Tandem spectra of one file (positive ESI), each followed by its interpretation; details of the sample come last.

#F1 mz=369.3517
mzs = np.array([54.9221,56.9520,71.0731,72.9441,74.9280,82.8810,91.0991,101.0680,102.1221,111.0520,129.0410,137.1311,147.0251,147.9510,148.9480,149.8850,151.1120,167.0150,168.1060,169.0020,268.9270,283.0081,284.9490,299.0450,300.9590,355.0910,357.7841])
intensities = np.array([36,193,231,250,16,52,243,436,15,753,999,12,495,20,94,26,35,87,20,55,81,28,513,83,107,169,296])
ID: Ion formula probably C27H45+. Possibly formed in the source. Some main peaks are unassigned, so the spectrum may be mixed. Observed at 3114 s.

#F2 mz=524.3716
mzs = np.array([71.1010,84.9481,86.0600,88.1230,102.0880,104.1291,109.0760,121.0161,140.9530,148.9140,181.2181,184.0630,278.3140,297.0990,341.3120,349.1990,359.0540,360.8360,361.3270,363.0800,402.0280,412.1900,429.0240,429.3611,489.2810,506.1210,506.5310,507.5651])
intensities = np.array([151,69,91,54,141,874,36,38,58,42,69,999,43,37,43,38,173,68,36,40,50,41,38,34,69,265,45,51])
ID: Ion formula probably C26H55NO7P+. Observed at 3114 s.

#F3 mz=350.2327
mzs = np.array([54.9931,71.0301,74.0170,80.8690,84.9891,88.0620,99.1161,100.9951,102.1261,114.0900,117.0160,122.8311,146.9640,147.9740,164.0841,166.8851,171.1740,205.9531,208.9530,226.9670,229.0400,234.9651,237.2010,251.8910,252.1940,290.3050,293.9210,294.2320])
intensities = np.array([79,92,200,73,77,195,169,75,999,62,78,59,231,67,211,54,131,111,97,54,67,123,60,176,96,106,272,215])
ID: Ion formula probably C20H32NO4+. Some main peaks are unassigned, so the spectrum may be mixed. Observed at 3114 s.

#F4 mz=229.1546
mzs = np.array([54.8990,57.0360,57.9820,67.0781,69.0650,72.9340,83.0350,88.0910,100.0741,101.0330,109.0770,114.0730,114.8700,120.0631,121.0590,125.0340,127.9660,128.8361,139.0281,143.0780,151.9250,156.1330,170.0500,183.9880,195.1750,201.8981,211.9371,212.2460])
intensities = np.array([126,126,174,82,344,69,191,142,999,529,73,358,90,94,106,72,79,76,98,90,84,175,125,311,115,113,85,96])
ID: Ion formula probably C11H21N2O3+. This scan alone may not settle the call. Some main peaks are unassigned, so the spectrum may be mixed. Observed at 3114 s.

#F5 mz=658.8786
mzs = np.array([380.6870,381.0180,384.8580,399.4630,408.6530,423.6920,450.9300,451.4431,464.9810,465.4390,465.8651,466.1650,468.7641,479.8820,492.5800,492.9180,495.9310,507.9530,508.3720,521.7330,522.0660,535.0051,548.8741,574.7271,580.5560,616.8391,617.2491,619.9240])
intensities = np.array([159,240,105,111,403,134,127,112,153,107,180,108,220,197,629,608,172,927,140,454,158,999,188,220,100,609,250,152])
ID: Likely inorganic or metal-containing ion. Confidence 0.65. Observed at 3114 s.

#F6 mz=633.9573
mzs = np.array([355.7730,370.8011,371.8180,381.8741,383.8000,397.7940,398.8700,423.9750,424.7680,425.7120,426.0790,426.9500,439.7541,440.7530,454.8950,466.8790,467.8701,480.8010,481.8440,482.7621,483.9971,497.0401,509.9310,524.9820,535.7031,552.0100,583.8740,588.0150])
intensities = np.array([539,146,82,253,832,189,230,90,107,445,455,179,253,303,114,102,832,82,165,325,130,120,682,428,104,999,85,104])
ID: Likely inorganic or metal-containing ion. Confidence 0.65. Observed at 3115 s.

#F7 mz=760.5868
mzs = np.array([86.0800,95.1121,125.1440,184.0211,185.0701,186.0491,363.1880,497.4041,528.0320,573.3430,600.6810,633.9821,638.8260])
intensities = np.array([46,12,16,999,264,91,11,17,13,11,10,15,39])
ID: Ion formula probably C42H83NO8P+. This scan alone may not settle the call. Observed at 3115 s.

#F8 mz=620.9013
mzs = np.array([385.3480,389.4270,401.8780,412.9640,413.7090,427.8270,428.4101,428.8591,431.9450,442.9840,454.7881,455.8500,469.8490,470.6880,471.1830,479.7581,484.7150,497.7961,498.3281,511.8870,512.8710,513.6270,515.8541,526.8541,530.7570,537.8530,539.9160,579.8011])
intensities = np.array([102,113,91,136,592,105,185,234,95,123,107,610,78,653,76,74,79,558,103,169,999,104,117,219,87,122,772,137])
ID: Likely inorganic or metal-containing ion. Confidence 0.65. Observed at 3115 s.

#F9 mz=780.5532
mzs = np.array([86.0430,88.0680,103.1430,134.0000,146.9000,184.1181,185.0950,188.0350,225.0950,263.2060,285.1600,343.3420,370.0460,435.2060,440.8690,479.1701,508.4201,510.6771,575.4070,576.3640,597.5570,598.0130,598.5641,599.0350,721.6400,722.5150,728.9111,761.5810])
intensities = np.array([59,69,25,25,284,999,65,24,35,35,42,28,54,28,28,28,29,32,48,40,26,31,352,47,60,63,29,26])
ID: Ion formula probably C44H79NO8P+. Some main peaks are unassigned, so the spectrum may be mixed. Observed at 3115 s.

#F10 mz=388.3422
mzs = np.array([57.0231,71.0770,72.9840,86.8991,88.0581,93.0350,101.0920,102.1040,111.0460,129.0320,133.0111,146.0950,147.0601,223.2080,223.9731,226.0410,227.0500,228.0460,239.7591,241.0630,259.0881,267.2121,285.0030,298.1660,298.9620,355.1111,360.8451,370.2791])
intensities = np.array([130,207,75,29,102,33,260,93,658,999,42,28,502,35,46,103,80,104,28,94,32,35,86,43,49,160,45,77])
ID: Ion formula probably C22H46NO4+. Some main peaks are unassigned, so the spectrum may be mixed. Observed at 3115 s.

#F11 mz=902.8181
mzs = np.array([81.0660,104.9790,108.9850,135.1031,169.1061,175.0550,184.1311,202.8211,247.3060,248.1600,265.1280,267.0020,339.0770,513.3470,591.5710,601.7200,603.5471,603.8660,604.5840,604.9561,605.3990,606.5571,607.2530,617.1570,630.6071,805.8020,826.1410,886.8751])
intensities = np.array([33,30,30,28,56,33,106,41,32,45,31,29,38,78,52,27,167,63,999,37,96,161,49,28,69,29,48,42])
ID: Ion formula probably C57H108NO6+. Observed at 3115 s.

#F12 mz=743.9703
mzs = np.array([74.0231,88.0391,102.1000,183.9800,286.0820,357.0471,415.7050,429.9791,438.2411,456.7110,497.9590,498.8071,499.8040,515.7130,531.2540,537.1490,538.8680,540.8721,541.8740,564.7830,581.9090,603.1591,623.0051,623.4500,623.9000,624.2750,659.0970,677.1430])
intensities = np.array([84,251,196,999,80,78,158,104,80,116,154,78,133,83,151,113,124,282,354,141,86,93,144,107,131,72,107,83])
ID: No annotation. Observed at 3115 s.

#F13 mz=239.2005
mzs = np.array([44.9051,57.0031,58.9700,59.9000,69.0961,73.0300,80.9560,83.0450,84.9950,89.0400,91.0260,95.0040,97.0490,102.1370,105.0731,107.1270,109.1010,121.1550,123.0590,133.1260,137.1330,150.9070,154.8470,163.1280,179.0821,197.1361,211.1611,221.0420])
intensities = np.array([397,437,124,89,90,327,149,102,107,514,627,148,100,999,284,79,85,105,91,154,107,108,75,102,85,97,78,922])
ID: Ion formula probably C15H27O2+. Some main peaks are unassigned, so the spectrum may be mixed. Observed at 3116 s.

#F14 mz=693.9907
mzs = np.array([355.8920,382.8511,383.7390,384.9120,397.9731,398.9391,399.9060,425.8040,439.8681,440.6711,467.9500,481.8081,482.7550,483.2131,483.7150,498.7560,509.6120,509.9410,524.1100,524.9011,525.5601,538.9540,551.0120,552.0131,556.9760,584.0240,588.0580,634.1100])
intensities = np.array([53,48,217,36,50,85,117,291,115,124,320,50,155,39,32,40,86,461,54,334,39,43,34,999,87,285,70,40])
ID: Likely inorganic or metal-containing ion. Confidence 0.65. Observed at 3116 s.

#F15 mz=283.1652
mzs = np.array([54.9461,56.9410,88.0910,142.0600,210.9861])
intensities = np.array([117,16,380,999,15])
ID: Ion formula probably C14H23N2O4+. This scan alone may not settle the call. Some main peaks are unassigned, so the spectrum may be mixed. Observed at 3116 s.

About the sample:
Species: Homo sapiens
Acquired on: Orbitrap Eclipse
Preparation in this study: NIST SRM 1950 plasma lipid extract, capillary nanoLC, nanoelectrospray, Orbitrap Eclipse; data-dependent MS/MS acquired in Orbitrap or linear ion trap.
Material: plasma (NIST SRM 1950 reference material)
Method: MS/MS in quadrupole linear ion trap
Study: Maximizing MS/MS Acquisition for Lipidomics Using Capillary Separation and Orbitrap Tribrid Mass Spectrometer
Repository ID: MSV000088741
